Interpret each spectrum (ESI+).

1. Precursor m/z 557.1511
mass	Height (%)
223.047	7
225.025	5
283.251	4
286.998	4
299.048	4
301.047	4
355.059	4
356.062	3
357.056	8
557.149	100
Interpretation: No confident match or formula. Elutes at 7.1 min.

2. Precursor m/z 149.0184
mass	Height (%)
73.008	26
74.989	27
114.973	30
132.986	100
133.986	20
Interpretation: Likely inorganic or metal-containing ion. Elutes at 3.0 min.

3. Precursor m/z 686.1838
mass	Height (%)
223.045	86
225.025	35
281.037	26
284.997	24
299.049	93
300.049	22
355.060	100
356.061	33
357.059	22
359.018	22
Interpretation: Formula candidates: C29H37NO16P+, score 0.20. Elutes at 7.5 min.

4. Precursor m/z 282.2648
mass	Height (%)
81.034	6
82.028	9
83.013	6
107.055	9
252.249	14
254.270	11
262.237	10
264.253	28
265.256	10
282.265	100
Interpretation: Neutral losses: H2O to 264.253, CO to 254.270. Small ions: 82.028 C4H4NO+, 81.034 C5H5O+. Elutes at 4.7 min.

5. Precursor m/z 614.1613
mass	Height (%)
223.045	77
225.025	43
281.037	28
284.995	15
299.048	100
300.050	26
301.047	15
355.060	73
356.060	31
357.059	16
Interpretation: Unassigned. Elutes at 7.2 min.

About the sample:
Acquired on: impact HD
Material: EQPQKE standard mix
Run type: standard
Project: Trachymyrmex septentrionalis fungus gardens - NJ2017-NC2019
